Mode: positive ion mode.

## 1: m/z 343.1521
large [over 25%]: 105.0337 [C7H5O+]; 163.0761 [C10H11O2+]
small [up to 25%]: 95.0482; 99.0446; 106.0378; 109.1015; 149.0186; 149.0600 [C9H9O2+]; 164.0777; 179.0042; 197.0156; 209.0588 [C14H9O2+]; 215.0233; 227.0707; 316.1225
Result: [M+H]+ of C20H22O5; best candidate, uncertain: Di(propylene glycol) dibenzoate, CC(COCC(C)OC(=O)c1ccccc1)OC(=O)c1ccccc1. Retention time: 5.6 min.
Ranked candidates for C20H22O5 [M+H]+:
Di(propylene glycol) dibenzoate, CC(COCC(C)OC(=O)c1ccccc1)OC(=O)c1ccccc1, p=0.58
2-(2-benzoyloxypropoxy)propyl benzoate, CC(COC(=O)c1ccccc1)OCC(C)OC(=O)c1ccccc1, p=0.11
3-(3-benzoyloxypropoxy)propyl benzoate, O=C(OCCCOCCCOC(=O)c1ccccc1)c1ccccc1, p=0.10
2-(1-benzoyloxypropan-2-yloxy)propyl benzoate, CC(COC(=O)c1ccccc1)OC(C)COC(=O)c1ccccc1, p=0.09
something else, p=0.12

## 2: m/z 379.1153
large [over 25%]: 379.1155 [C20H20NaO6+ (precursor)]
small [up to 25%]: 105.0344 [C7H5O+]; 109.1021 [C8H13+]; 121.0668 [C8H9O+]; 133.1027 [C10H13+]; 145.1019 [C11H13+]; 149.0599 [C9H9O2+]; 155.1051; 167.0213; 215.0256; 267.0566; 377.1955; 377.2385
Result: Tentative composition C20H20NaO6+. A better scan would help confirm this. Retention time: 5.6 min.

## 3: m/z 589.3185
large [over 25%]: 125.0969 [C8H13O+]; 149.0596 [C9H9O2+]; 171.1030 [C9H15O3+]; 189.1114 [C9H17O4+]; 213.1135 [C11H17O4+]; 223.0740 [C15H11O2+]; 227.1288 [C12H19O4+]; 245.1385 [C12H21O5+]; 261.1089; 337.1039; 351.1858; 383.2049 [C20H31O7+]; 397.2217 [C21H33O7+]; 398.1867; 401.1737; 401.2155 [C20H33O8+]; 571.3083 [C29H47O11+]; 575.2787
small [up to 25%]: 107.0495 [C7H7O+]; 133.0662 [C9H9O+]; 133.0840; 157.0869 [C8H13O3+]; 177.1130 [C8H17O4+]; 275.1623 [C17H23O3+]; 279.1932 [C17H27O3+]; 349.2000 [C20H29O5+]; 353.1964 [C19H29O6+]; 369.1971; 371.2125; 379.1158; 399.1519 [C15H27O12+]; 400.1638; 402.2176; 415.2336 [C21H35O8+]; 553.3015 [C29H45O10+]; 572.3102
Result: Tentative composition C29H49O12+. Retention time: 5.7 min.

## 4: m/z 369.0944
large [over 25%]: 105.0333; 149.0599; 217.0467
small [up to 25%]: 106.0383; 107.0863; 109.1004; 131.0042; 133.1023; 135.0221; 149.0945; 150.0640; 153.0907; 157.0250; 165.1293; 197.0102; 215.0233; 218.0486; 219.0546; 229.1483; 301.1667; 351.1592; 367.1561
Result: By mass alone: 107.0863 C8H11+. Candidate ion formulas, none certain: C15H17N2O9+ 0.30. Retention time: 5.7 min.

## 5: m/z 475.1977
large [over 25%]: 149.0599 [C9H9O2+]
small [up to 25%]: 105.0341 [C7H5O+]; 149.0247 [C8H5O3+]; 150.0629; 161.0368; 163.0754 [C10H11O2+]; 193.0865 [C11H13O3+]; 257.1001 [C12H17O6+]; 355.1661; 361.1258; 415.1881; 473.2932
Result: Likely formula C25H30O9 ([M+H]+, ion C25H31O9+). Another ion of the same compound would help confirm this. Retention time: 5.7 min.

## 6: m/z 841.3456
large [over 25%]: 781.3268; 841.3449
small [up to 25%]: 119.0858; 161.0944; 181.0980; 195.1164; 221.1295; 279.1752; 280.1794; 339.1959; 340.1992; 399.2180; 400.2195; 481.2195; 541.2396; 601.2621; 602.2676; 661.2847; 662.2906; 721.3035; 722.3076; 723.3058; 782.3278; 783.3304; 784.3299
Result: Neutral losses: C2H4O2 to 781.3268, C6H12O6 to 661.2847. Retention time: 5.7 min.

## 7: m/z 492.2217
large [over 25%]: 105.0336 [C7H5O+]; 149.0598 [C9H9O2+]; 163.0742 [C10H11O2+]; 233.0779; 277.0675; 381.0943
small [up to 25%]: 119.0844; 121.0995 [C9H13+]; 125.0961; 129.0523; 133.1028 [C10H13+]; 135.1183; 149.0245 [C8H5O3+]; 150.0640; 159.1188 [C12H15+]; 164.0776; 193.0513 [C10H9O4+]; 193.0854 [C11H13O3+]; 207.0649; 215.0246; 261.1105 [C15H17O4+]; 285.0644; 334.1010; 375.1471; 489.2469; 489.3178; 490.3214
Result: Likely formula C25H30O9 ([M+NH4]+, ion C25H34NO9+). Another ion of the same compound would help confirm this. Retention time: 5.7 min.

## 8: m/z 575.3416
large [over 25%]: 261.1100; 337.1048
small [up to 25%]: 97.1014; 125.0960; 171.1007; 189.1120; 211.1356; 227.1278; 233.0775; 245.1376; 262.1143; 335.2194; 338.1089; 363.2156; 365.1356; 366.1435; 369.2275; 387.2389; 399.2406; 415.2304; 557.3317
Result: Tentative composition C29H51O11+. Much of the strong signal is not assigned to this ion. Retention time: 5.8 min.

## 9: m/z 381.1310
large [over 25%]: 381.1326 [C20H22NaO6+ (precursor)]
small [up to 25%]: 105.0338 [C7H5O+]; 107.0805; 109.1015 [C8H13+]; 119.0865 [C9H11+]; 121.1021 [C9H13+]; 145.1023 [C11H13+]; 147.1173 [C11H15+]; 149.0587; 157.1065; 163.0759 [C10H11O2+]; 176.9959; 181.0359; 193.1225; 195.0087; 215.0231; 285.0678; 327.1952; 379.2463
Result: Likely formula C20H22O6 ([M+Na]+, ion C20H22NaO6+). Another ion of the same compound would help confirm this. Retention time: 5.8 min.

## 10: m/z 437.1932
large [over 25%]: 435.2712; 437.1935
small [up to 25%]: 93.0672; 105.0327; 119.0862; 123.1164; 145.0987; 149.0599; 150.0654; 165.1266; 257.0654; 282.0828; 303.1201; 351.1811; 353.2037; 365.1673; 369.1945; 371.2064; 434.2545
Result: Tentative composition C24H30NaO6+. A better scan would help confirm this. Retention time: 5.8 min.

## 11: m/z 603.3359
large [over 25%]: 125.0964 [C8H13O+]; 189.1125 [C9H17O4+]; 227.1280 [C12H19O4+]; 365.1347; 397.2217 [C21H33O7+]; 415.2329 [C21H35O8+]
small [up to 25%]: 97.1007 [C7H13+]; 107.0853 [C8H11+]; 126.0986; 153.0918 [C9H13O2+]; 171.1013 [C9H15O3+]; 190.1158; 228.1317; 233.0795 [C13H13O4+]; 245.1380 [C12H21O5+]; 261.1095 [C15H17O4+]; 277.2153 [C18H29O2+]; 291.1939 [C18H27O3+]; 293.2081; 295.2269 [C18H31O3+]; 305.1700; 311.0578; 335.2174; 337.1047; 366.1381; 367.1573 [C15H27O10+]; 369.1929 [C19H29O7+]; 379.2141 [C21H31O6+]; 398.2266; 416.2361; 549.3015 [C30H45O9+]; 567.3155 [C30H47O10+]; 568.3214; 585.3268 [C30H49O11+]; 586.3316; 601.3687
Result: Tentative composition C30H51O12+. Retention time: 5.8 min.

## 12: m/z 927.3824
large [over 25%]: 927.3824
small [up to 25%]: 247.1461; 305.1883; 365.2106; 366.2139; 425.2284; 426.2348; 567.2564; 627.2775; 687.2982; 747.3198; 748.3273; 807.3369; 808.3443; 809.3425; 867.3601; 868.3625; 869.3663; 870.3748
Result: Neutral losses: C2H4O2 to 867.3601, C6H12O6 to 747.3198. Retention time: 5.9 min.

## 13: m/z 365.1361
large [over 25%]: 105.0336 [C7H5O+]; 163.0752 [C10H11O2+]; 365.1357 [C20H22NaO5+ (precursor)]
small [up to 25%]: 111.0812 [C7H11O+]; 123.1161; 125.0985; 131.0842; 133.1028 [C10H13+]; 135.1159; 136.9211; 149.0580 [C7H10NaO2+]; 149.1325 [C11H17+]; 154.9322; 172.9427; 190.9535; 197.0123; 215.0198; 219.0459; 229.0619 [C15H10NaO+]; 237.0866 [C14H14NaO2+]; 243.0979 [C13H16NaO3+]; 316.1160; 325.1312; 363.1249; 363.2181
Result: [M+Na]+ of C20H22O5; best candidate, uncertain: Di(propylene glycol) dibenzoate, CC(COCC(C)OC(=O)c1ccccc1)OC(=O)c1ccccc1. Retention time: 5.9 min.
Ranked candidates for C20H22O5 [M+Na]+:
Di(propylene glycol) dibenzoate, CC(COCC(C)OC(=O)c1ccccc1)OC(=O)c1ccccc1, p=0.52
something else, p=0.48

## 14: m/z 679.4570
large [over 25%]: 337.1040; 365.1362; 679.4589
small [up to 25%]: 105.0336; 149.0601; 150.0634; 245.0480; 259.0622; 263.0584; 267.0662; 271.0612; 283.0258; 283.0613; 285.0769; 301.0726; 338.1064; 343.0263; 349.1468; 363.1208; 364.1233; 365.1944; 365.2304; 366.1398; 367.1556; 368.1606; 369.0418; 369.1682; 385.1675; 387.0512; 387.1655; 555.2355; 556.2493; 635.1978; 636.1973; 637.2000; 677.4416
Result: Candidate ion formulas, none certain: C42H63O7+ 0.16. Retention time: 6.0 min.

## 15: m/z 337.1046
large [over 25%]: 105.0337 [C7H5O+ benzoyl]; 337.1049 [C18H18NaO5+ (precursor)]
small [up to 25%]: 77.0378; 95.0484; 106.0365; 149.0602 [C9H9O2+ from *CCOC(=O)c1ccccc1]; 150.0635; 151.0647; 160.9913; 179.0023; 180.0051; 197.0124; 198.0153; 201.0045; 215.0227; 216.0266; 219.0146; 229.0460; 233.0356; 267.0535; 285.0643; 286.0690
Result: [M+Na]+ of C18H18O5, probably Diethylene glycol dibenzoate, O=C(OCCOCCOC(=O)c1ccccc1)c1ccccc1. Retention time: 6.0 min.
Ranked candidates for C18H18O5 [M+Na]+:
Diethylene glycol dibenzoate, O=C(OCCOCCOC(=O)c1ccccc1)c1ccccc1, p=0.88
something else, p=0.12

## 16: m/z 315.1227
large [over 25%]: 105.0335 [C7H5O+]; 149.0602 [C9H9O2+]
small [up to 25%]: 106.0369; 150.0633
Result: [M+H]+ of C18H18O5; best candidate, uncertain: Diethylene glycol dibenzoate, O=C(OCCOCCOC(=O)c1ccccc1)c1ccccc1. Retention time: 6.0 min.
Ranked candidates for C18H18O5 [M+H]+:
Diethylene glycol dibenzoate, O=C(OCCOCCOC(=O)c1ccccc1)c1ccccc1, p=0.56
something else, p=0.44

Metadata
Species named by the depositors: Homo sapiens
Instrument: maXis
Preparation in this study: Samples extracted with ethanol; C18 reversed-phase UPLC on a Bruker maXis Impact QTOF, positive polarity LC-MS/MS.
Sample metadata: method: C18 RP-UPLC maXis Impact positive mode
